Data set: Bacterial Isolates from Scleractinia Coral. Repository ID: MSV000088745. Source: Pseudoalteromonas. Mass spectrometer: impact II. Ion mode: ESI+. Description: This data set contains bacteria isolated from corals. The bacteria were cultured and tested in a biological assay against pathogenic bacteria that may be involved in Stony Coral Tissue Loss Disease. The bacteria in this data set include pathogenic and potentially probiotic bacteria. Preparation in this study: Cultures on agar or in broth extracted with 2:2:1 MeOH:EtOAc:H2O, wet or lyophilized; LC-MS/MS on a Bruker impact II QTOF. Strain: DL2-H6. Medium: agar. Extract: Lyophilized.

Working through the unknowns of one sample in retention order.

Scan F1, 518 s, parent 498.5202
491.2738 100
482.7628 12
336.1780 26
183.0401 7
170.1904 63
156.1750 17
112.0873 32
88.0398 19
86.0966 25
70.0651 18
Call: Low-mass fragments fit 170.1904 C11H24N+, 156.1750 C10H22N+, 88.0398 C3H6NO2+, 86.0966 C5H12N+, 70.0651 C4H8N+.

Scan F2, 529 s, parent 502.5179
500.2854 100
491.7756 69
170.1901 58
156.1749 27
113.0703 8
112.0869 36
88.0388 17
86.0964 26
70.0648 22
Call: Low-mass fragments fit 170.1901 C11H24N+, 156.1749 C10H22N+, 113.0703 C5H9N2O+, 88.0388 C3H6NO2+, 86.0964 C5H12N+, 70.0648 C4H8N+.

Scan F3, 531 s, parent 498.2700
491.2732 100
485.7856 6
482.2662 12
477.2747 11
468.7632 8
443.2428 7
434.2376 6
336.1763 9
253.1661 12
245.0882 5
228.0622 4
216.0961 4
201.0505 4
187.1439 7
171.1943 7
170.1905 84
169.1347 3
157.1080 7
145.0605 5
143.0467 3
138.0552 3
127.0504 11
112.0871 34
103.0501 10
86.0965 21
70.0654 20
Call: Low-mass fragments fit 170.1905 C11H24N+, 157.1080 C6H13N4O+, 103.0501 C3H7N2O2+, 86.0965 C5H12N+, 70.0654 C4H8N+.

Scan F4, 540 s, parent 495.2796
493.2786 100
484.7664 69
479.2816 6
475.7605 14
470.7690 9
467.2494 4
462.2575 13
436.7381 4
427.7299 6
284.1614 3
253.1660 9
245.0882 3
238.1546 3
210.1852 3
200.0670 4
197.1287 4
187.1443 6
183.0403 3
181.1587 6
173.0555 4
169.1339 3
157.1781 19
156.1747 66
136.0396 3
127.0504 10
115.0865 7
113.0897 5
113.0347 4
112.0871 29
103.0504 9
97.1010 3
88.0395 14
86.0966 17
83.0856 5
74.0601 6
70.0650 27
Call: Low-mass fragments fit 156.1747 C10H22N+, 115.0865 C5H11N2O+, 88.0395 C3H6NO2+, 86.0966 C5H12N+, 74.0601 C3H8NO+, 70.0650 C4H8N+.

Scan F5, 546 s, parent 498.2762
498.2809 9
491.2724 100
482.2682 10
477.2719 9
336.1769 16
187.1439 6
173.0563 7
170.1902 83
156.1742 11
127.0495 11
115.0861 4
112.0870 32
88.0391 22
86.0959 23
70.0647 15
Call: Low-mass fragments fit 170.1902 C11H24N+, 156.1742 C10H22N+, 127.0495 C5H7N2O2+, 88.0391 C3H6NO2+, 86.0959 C5H12N+, 70.0647 C4H8N+.

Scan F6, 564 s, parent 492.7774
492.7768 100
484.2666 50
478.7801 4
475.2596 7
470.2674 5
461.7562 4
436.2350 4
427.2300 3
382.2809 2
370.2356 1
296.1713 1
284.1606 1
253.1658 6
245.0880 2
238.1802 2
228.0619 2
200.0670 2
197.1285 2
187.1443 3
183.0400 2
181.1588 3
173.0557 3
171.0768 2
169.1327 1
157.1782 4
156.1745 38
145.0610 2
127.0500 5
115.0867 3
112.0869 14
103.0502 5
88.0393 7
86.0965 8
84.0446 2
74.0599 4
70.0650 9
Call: Low-mass fragments fit 156.1745 C10H22N+, 127.0500 C5H7N2O2+, 115.0867 C5H11N2O+, 88.0393 C3H6NO2+, 86.0965 C5H12N+, 74.0599 C3H8NO+, 70.0650 C4H8N+.

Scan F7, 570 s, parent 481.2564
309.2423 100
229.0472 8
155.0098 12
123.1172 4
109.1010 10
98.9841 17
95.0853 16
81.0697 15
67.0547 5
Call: Likely the lipid LPG 16:2 (C22H41O9P, [M+H]+).
Peaks:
  309.2423 = C19H33O3+
  229.0472 = C6H14O7P+
  155.0098 = C3H8O5P+
  109.1010 = C8H13+
  98.9841 = H4O4P+
  95.0853 = C7H11+
  81.0697 = C6H9+
  67.0547 = C5H7+

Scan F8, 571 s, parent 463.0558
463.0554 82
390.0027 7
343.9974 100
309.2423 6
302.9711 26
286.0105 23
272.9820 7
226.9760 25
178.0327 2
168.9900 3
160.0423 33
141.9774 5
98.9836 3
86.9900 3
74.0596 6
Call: Best ion formula, uncertain: C19H19N4O4S3+.
Candidates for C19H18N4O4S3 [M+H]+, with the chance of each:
  0.17 O=C(NCC(O)CO)C1CSC(c2csc(-c3csc(-c4ccccc4O)n3)n2)=N1 (in silico)
  0.83 none of these
Peaks:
  463.0554 = C19H19N4O4S3+ (precursor)
  390.0027 = C16H12N3O3S3+ loss of C3H7NO
  343.9974 = C15H10N3OS3+
  302.9711 = C13H7N2OS3+
  286.0105 = C13H8N3OS2+
  160.0423 = C6H10NO2S+
  141.9774 = C5H4NS2+
  74.0596 = C3H8NO+

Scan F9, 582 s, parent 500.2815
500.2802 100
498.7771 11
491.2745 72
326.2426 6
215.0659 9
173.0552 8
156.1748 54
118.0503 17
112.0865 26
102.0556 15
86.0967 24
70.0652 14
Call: Low-mass fragments fit 173.0552 C6H9N2O4+, 156.1748 C10H22N+, 118.0503 C4H8NO3+, 112.0865 C5H10N3+, 102.0556 C4H8NO2+, 86.0967 C5H12N+, 70.0652 C4H8N+.

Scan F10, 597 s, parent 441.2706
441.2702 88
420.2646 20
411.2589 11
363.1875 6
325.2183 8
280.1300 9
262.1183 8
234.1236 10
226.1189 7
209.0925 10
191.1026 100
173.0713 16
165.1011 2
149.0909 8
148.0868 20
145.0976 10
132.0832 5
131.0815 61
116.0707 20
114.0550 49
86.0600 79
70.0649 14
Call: Precursor loses CH2O to 411.2589. Low-mass fragments fit 116.0707 C5H10NO2+, 114.0550 C5H8NO2+, 86.0600 C4H8NO+, 70.0649 C4H8N+. Tentative formulas, best first: C21H37N4O6+, score 0.09.

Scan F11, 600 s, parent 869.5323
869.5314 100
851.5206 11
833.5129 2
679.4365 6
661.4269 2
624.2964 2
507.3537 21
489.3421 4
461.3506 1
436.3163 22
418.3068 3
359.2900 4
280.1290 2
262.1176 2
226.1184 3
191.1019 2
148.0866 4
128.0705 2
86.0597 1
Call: Precursor loses H2O to 851.5206. Low-mass fragments fit 86.0597 C4H8NO+.

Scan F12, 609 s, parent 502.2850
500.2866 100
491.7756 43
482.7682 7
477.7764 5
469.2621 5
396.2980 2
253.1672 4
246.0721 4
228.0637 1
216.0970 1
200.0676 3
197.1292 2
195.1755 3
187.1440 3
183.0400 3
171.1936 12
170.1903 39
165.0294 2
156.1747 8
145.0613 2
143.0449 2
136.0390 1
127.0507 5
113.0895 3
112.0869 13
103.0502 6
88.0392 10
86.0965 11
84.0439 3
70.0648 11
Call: Low-mass fragments fit 170.1903 C11H24N+, 156.1747 C10H22N+, 88.0392 C3H6NO2+, 86.0965 C5H12N+, 70.0648 C4H8N+.

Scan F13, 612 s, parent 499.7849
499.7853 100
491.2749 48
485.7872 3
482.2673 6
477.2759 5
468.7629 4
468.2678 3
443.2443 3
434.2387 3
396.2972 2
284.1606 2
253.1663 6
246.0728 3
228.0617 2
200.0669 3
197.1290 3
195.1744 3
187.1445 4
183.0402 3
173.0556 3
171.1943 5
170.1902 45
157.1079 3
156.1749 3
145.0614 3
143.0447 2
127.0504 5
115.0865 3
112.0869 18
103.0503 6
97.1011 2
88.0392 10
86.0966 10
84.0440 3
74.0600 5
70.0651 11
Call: Low-mass fragments fit 170.1902 C11H24N+, 157.1079 C6H13N4O+, 156.1749 C10H22N+, 115.0865 C5H11N2O+, 88.0392 C3H6NO2+, 86.0966 C5H12N+, 84.0440 C4H6NO+, 74.0600 C3H8NO+, 70.0651 C4H8N+.

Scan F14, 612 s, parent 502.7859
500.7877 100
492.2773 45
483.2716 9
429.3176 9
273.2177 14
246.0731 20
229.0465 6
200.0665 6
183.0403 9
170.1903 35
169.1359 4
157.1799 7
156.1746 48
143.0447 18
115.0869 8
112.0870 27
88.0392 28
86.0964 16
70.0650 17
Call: Low-mass fragments fit 170.1903 C11H24N+, 156.1746 C10H22N+, 143.0447 C5H7N2O3+, 115.0869 C5H11N2O+, 88.0392 C3H6NO2+, 86.0964 C5H12N+, 70.0650 C4H8N+.

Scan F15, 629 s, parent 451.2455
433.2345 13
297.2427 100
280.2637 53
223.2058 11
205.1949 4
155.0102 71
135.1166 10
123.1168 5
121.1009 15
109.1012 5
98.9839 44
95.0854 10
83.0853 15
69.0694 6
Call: Likely the lipid LPG 15:1 (C21H41O9P, [M+H-H2O]+).
Peaks:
  433.2345 = C21H38O7P+ loss of H2O
  297.2427 = C18H33O3+
  223.2058 = C15H27O+
  205.1949 = C15H25+
  155.0102 = C3H8O5P+
  135.1166 = C10H15+
  123.1168 = C9H15+
  121.1009 = C9H13+
  109.1012 = C8H13+
  98.9839 = H4O4P+
  95.0854 = C7H11+
  83.0853 = C6H11+
  69.0694 = C5H9+
